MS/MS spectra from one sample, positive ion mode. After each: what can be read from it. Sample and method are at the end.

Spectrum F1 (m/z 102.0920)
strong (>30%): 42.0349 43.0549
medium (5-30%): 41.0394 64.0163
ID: Ion formula probably C5H12NO+. (p = 0.87). tR 31.6 min.
Peak assignments: m/z 41.0394 C3H5+ loss of C2H7NO; m/z 43.0549 C3H7+ loss of C2H5NO

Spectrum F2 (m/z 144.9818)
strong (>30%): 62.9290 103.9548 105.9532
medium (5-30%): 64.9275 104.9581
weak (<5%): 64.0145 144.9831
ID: Reads as inorganic or metal-containing ion. (p = 0.80). tR 39.0 min.

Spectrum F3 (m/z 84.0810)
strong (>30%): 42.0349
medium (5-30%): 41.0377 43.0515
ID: C5H10N+; most likely C5H9N as [M+H]+. No structure assigned. Likely class: Organonitrogen compounds. (p = 0.88). tR 6.8 min.
Peak assignments: m/z 41.0377 C3H5+ loss of C2H5N; m/z 42.0349 C2H4N+ loss of C3H6
Possible structures for C5H9N [M+H]+ (probability): Isovaleronitrile, CC(C)CC#N: 21%; something else: 79%

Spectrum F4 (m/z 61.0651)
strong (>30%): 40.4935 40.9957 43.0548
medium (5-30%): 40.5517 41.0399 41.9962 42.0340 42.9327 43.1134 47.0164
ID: Ion formula probably C3H9O+. A better scan would help confirm this. Much of the strong signal is not assigned to this ion. tR 2.3 min.

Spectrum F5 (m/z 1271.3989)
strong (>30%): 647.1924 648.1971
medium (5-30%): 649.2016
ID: Composition C58H72NaO30+; not identified further. Much of the strong signal is not assigned to this ion. tR 22.3 min.

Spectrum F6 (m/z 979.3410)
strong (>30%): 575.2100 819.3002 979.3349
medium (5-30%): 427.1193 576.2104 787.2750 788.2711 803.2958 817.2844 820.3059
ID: Ion formula probably C44H60NaO23+. (p = 0.77). tR 26.0 min.
Peak assignments: m/z 817.2844 C38H50NaO18+; m/z 979.3349 C44H60NaO23+ (precursor)

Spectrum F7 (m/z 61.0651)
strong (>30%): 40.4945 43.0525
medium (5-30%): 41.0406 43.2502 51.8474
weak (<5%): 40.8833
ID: Ion formula probably C3H9O+. A better scan would help confirm this. Much of the strong signal is not assigned to this ion. tR 5.6 min.

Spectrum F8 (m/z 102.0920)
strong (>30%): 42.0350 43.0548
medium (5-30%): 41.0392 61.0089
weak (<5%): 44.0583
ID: Ion formula probably C5H12NO+. This ion alone may not settle the call. (p = 0.89). tR 1.5 min.
Peak assignments: m/z 41.0392 C3H5+ loss of C2H7NO; m/z 43.0548 C3H7+ loss of C2H5NO

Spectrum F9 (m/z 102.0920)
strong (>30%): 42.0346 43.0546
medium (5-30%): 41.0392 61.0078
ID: Ion formula probably C5H12NO+. (p = 0.87). tR 13.1 min.
Peak assignments: m/z 41.0392 C3H5+ loss of C2H7NO; m/z 42.0346 C2H4N+ loss of C3H8O; m/z 43.0546 C3H7+ loss of C2H5NO

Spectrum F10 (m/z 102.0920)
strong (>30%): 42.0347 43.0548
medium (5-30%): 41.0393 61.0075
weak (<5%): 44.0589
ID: Ion formula probably C5H12NO+. (p = 0.87). tR 6.9 min.
Peak assignments: m/z 41.0393 C3H5+ loss of C2H7NO; m/z 42.0347 C2H4N+ loss of C3H8O; m/z 43.0548 C3H7+ loss of C2H5NO

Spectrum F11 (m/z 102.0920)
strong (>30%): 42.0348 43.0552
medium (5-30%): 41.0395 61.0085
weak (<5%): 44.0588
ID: Ion formula probably C5H12NO+. (p = 0.87). tR 14.4 min.
Peak assignments: m/z 41.0395 C3H5+ loss of C2H7NO; m/z 42.0348 C2H4N+ loss of C3H8O; m/z 43.0552 C3H7+ loss of C2H5NO

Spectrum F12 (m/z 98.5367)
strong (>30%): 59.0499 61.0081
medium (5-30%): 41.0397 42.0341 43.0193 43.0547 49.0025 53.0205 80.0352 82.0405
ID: No annotation. tR 3.0 min.

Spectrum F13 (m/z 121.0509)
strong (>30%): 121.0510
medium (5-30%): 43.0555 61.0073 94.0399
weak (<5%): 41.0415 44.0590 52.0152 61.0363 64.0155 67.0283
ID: Composition C5H5N4+; not identified further. tR 8.3 min.

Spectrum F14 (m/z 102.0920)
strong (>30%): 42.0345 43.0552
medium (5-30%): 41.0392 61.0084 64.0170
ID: Ion formula probably C5H12NO+. (p = 0.87). tR 27.3 min.
Peak assignments: m/z 41.0392 C3H5+ loss of C2H7NO; m/z 42.0345 C2H4N+ loss of C3H8O; m/z 43.0552 C3H7+ loss of C2H5NO

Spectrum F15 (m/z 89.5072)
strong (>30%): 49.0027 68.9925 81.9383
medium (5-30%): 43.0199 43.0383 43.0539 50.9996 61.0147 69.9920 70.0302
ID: Not annotated. tR 0.8 min.

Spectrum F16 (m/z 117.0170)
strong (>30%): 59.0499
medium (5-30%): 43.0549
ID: Unassigned. tR 6.5 min.

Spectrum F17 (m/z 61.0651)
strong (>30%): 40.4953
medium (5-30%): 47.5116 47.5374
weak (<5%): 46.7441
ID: Ion formula probably C3H9O+. A better scan would help confirm this. Much of the strong signal is not assigned to this ion. tR 0.4 min.

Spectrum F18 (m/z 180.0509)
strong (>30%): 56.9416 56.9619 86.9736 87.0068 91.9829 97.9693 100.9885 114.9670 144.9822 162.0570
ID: Low-mass fragments fit 87.0068 C3H3O3+. tR 6.7 min.

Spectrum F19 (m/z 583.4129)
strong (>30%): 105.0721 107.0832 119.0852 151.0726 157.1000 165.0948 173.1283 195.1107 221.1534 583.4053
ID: Low-mass fragments fit 157.1000 C12H13+, 119.0852 C9H11+. tR 36.1 min.

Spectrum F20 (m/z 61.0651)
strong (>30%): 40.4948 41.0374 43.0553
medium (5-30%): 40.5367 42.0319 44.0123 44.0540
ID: Ion formula probably C3H9O+. A better scan would help confirm this. Much of the strong signal is not assigned to this ion. tR 1.6 min.

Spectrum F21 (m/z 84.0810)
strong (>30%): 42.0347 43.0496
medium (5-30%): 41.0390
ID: C5H10N+; most likely C5H9N as [M+H]+. No structure assigned. Likely class: Organonitrogen compounds. (p = 0.84). tR 31.3 min.
Peak assignments: m/z 41.0390 C3H5+ loss of C2H5N; m/z 42.0347 C2H4N+ loss of C3H6
Possible structures for C5H9N [M+H]+ (probability): Isovaleronitrile, CC(C)CC#N: 15%; something else: 85%

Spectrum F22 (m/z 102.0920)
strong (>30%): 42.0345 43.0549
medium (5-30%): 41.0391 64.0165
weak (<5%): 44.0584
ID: Ion formula probably C5H12NO+. (p = 0.87). tR 31.0 min.
Peak assignments: m/z 41.0391 C3H5+ loss of C2H7NO; m/z 42.0345 C2H4N+ loss of C3H8O; m/z 43.0549 C3H7+ loss of C2H5NO

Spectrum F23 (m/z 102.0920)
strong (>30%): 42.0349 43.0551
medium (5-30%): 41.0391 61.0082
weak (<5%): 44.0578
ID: Ion formula probably C5H12NO+. (p = 0.87). tR 17.3 min.
Peak assignments: m/z 41.0391 C3H5+ loss of C2H7NO; m/z 43.0551 C3H7+ loss of C2H5NO

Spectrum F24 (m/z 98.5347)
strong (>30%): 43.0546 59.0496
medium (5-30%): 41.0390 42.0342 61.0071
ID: Not annotated. tR 9.3 min.

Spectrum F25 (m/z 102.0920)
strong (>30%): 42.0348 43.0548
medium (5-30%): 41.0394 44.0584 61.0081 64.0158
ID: Ion formula probably C5H12NO+. (p = 0.87). tR 28.0 min.
Peak assignments: m/z 41.0394 C3H5+ loss of C2H7NO; m/z 42.0348 C2H4N+ loss of C3H8O; m/z 43.0548 C3H7+ loss of C2H5NO

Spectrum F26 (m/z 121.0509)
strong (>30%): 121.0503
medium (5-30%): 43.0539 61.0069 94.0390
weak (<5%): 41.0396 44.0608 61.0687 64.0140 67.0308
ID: Composition C5H5N4+; not identified further. tR 10.1 min.

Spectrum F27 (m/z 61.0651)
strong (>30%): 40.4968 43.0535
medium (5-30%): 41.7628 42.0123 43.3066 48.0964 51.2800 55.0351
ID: Ion formula probably C3H9O+. (p = 0.54). tR 30.3 min.
Peak assignments: m/z 43.0535 C3H7+ loss of H2O
Possible structures for C3H8O [M+H]+ (probability): Methoxyethane, CCOC: 28%; something else: 72%

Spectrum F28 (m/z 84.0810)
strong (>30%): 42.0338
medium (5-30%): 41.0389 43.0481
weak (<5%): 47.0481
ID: C5H10N+; most likely C5H9N as [M+H]+. No structure assigned. Likely class: Organonitrogen compounds. (p = 0.85). tR 8.7 min.
Peak assignments: m/z 41.0389 C3H5+ loss of C2H5N; m/z 42.0338 C2H4N+ loss of C3H6
Possible structures for C5H9N [M+H]+ (probability): Isovaleronitrile, CC(C)CC#N: 20%; something else: 80%

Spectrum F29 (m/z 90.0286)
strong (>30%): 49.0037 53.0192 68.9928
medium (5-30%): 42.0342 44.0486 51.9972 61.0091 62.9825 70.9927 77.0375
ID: Unknown. tR 13.2 min.

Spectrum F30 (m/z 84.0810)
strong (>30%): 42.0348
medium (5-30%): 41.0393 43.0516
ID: C5H10N+; most likely C5H9N as [M+H]+. No structure assigned. (p = 0.88). tR 32.8 min.
Peak assignments: m/z 41.0393 C3H5+ loss of C2H5N; m/z 42.0348 C2H4N+ loss of C3H6
Possible structures for C5H9N [M+H]+ (probability): Isovaleronitrile, CC(C)CC#N: 16%; something else: 84%

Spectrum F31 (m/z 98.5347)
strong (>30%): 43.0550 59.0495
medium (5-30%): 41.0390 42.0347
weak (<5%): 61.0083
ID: No annotation. tR 20.8 min.

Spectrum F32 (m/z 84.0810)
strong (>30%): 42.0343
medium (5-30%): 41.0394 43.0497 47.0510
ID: C5H10N+; most likely C5H9N as [M+H]+. No structure assigned. (p = 0.87). tR 13.4 min.
Peak assignments: m/z 41.0394 C3H5+ loss of C2H5N; m/z 42.0343 C2H4N+ loss of C3H6
Possible structures for C5H9N [M+H]+ (probability): Isovaleronitrile, CC(C)CC#N: 20%; something else: 80%

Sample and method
Organism: Fraxinus excelsior
MS platform: 6520 Q-TOF LC/MS (Agilent)
Material: leaf
Health: low susceptibility to ash dieback (tolerant)
Genotype: tree genotype B
Extract: 80% methanol
Study: MetaboLights MTBLS372 - GNPS Metabolomic profiling of Fraxinus excelsior genotypes tolerant or susceptible to ash dieback disease reveals changes in iridoid glycosides
